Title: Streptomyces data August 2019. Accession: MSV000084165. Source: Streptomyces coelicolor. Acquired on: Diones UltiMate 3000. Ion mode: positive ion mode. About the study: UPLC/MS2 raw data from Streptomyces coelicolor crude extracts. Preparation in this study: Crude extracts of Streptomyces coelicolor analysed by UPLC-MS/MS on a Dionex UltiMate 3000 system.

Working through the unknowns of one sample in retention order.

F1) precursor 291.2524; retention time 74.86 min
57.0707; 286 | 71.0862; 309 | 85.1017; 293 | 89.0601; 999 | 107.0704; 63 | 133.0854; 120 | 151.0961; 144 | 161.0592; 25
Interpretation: Tentatively 2-[2-(2-decoxyethoxy)ethoxy]ethanol, CCCCCCCCCCOCCOCCOCCO or a related isomer (C16H34O4, [M+H]+). Class: Organooxygen compounds. Confidence 0.54.
Ranked candidates for C16H34O4 [M+H]+: 54% 2-[2-(2-decoxyethoxy)ethoxy]ethanol, CCCCCCCCCCOCCOCCOCCO; 4% 2-[2-(2-decan-2-yloxyethoxy)ethoxy]ethanol, CCCCCCCCC(C)OCCOCCOCCO; 42% not listed

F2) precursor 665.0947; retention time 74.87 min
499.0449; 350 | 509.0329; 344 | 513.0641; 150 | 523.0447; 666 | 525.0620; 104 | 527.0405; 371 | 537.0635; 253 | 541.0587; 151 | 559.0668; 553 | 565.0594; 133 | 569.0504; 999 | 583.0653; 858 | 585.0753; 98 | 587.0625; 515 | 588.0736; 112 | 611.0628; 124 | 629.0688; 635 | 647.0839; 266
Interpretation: Losses from the precursor: H2O to 647.0839, 3 H2O to 611.0628. Ranked ion formulas (unconfirmed): C35H21O14+ (94% of fragment height). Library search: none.

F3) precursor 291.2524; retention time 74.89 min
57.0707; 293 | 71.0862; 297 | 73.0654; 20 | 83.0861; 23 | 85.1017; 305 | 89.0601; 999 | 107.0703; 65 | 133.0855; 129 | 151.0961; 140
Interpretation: Tentatively 2-[2-(2-decoxyethoxy)ethoxy]ethanol, CCCCCCCCCCOCCOCCOCCO or a related isomer (C16H34O4, [M+H]+). Class: Organooxygen compounds. Confidence 0.54.
Ranked candidates for C16H34O4 [M+H]+: 54% 2-[2-(2-decoxyethoxy)ethoxy]ethanol, CCCCCCCCCCOCCOCCOCCO; 4% 2-[2-(2-decan-2-yloxyethoxy)ethoxy]ethanol, CCCCCCCCC(C)OCCOCCOCCO; 42% not listed

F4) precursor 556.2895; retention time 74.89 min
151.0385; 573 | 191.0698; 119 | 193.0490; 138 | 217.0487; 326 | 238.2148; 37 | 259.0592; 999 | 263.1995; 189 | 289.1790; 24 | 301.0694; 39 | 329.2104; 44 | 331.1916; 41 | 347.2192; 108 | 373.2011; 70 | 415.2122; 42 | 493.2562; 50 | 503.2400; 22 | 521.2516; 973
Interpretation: Losses from the precursor: H2O + NH3 to 521.2516. Ranked ion formulas (unconfirmed): C31H42NO8+ (100% of fragment height). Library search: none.

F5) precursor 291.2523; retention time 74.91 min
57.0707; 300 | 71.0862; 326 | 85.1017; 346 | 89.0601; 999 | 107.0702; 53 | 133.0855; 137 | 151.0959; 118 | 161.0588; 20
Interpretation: Tentatively 2-[2-(2-decoxyethoxy)ethoxy]ethanol, CCCCCCCCCCOCCOCCOCCO or a related isomer (C16H34O4, [M+H]+). Class: Organooxygen compounds. Confidence 0.54.
Ranked candidates for C16H34O4 [M+H]+: 54% 2-[2-(2-decoxyethoxy)ethoxy]ethanol, CCCCCCCCCCOCCOCCOCCO; 4% 2-[2-(2-decan-2-yloxyethoxy)ethoxy]ethanol, CCCCCCCCC(C)OCCOCCOCCO; 42% not listed

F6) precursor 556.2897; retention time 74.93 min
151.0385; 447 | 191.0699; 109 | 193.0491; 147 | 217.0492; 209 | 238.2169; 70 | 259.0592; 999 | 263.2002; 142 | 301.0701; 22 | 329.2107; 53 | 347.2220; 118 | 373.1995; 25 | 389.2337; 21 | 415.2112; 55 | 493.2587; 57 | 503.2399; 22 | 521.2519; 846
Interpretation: Losses from the precursor: H2O + NH3 to 521.2519. Ranked ion formulas (unconfirmed): C31H42NO8+ (98% of fragment height). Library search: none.

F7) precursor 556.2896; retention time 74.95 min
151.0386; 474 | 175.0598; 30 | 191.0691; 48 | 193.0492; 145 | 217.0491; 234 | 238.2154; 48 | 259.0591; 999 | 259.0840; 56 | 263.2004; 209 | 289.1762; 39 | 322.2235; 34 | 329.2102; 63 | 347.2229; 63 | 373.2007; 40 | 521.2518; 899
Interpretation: Losses from the precursor: H2O + NH3 to 521.2518. Ranked ion formulas (unconfirmed): C31H42NO8+ (97% of fragment height). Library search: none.

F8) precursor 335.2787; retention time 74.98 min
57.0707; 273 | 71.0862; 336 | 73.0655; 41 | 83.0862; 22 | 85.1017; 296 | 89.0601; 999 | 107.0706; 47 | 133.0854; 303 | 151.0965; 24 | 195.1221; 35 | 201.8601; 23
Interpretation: Tentatively 2-[2-[2-(2-decoxyethoxy)ethoxy]ethoxy]ethanol, CCCCCCCCCCOCCOCCOCCOCCO or a related isomer (C18H38O5, [M+H]+). Class: Organooxygen compounds. Confidence 0.70.
Ranked candidates for C18H38O5 [M+H]+: 70% 2-[2-[2-(2-decoxyethoxy)ethoxy]ethoxy]ethanol, CCCCCCCCCCOCCOCCOCCOCCO; 30% not listed

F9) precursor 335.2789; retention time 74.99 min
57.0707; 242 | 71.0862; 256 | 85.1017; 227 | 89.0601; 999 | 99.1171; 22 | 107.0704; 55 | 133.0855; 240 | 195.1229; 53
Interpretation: Tentatively 2-[2-[2-(2-decoxyethoxy)ethoxy]ethoxy]ethanol, CCCCCCCCCCOCCOCCOCCOCCO or a related isomer (C18H38O5, [M+H]+). Class: Organooxygen compounds. Confidence 0.70.
Ranked candidates for C18H38O5 [M+H]+: 70% 2-[2-[2-(2-decoxyethoxy)ethoxy]ethoxy]ethanol, CCCCCCCCCCOCCOCCOCCOCCO; 30% not listed

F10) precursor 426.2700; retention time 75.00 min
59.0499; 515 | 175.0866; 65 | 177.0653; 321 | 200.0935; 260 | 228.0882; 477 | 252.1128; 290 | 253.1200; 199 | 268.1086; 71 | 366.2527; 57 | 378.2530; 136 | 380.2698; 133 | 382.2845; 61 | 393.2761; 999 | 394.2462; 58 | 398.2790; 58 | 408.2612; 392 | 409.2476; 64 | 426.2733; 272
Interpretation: Small ions: 59.0499 C3H7O+. No confident formula. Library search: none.

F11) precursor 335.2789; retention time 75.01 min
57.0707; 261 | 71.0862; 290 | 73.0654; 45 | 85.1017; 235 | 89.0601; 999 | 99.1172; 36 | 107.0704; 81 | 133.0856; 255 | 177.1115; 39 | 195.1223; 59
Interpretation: Tentatively 2-[2-[2-(2-decoxyethoxy)ethoxy]ethoxy]ethanol, CCCCCCCCCCOCCOCCOCCOCCO or a related isomer (C18H38O5, [M+H]+). Class: Organooxygen compounds. Confidence 0.70.
Ranked candidates for C18H38O5 [M+H]+: 70% 2-[2-[2-(2-decoxyethoxy)ethoxy]ethoxy]ethanol, CCCCCCCCCCOCCOCCOCCOCCO; 30% not listed

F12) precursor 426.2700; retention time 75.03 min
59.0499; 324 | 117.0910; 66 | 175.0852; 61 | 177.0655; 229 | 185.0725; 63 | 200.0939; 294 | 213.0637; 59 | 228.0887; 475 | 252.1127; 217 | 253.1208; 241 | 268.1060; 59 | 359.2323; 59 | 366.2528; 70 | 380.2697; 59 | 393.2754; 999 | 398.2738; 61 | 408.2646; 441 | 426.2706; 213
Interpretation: Small ions: 117.0910 C6H13O2+, 59.0499 C3H7O+. No confident formula. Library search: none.

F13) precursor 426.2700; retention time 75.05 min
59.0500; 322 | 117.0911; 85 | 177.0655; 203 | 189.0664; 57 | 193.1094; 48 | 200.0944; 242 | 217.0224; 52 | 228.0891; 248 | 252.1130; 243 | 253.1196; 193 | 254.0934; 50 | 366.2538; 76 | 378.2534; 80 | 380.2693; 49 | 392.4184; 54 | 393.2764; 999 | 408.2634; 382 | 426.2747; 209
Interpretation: Small ions: 117.0911 C6H13O2+, 59.0500 C3H7O+. No confident formula. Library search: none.

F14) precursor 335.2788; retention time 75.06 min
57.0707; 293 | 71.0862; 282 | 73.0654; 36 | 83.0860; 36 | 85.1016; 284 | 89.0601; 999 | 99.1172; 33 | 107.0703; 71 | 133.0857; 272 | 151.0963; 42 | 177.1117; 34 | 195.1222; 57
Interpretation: Tentatively 2-[2-[2-(2-decoxyethoxy)ethoxy]ethoxy]ethanol, CCCCCCCCCCOCCOCCOCCOCCO or a related isomer (C18H38O5, [M+H]+). Class: Organooxygen compounds. Confidence 0.70.
Ranked candidates for C18H38O5 [M+H]+: 70% 2-[2-[2-(2-decoxyethoxy)ethoxy]ethoxy]ethanol, CCCCCCCCCCOCCOCCOCCOCCO; 30% not listed

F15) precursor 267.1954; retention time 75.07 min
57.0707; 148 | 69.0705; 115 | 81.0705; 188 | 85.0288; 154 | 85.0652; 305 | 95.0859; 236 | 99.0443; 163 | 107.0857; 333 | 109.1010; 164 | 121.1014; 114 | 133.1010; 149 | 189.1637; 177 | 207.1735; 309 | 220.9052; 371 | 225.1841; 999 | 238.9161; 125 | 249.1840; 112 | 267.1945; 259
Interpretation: Losses from the precursor: H2O to 249.1840, C2H2O to 225.1841, C2H4O2 to 207.1735. Best ion formula, uncertain: C16H27O3+. Confidence 0.81.
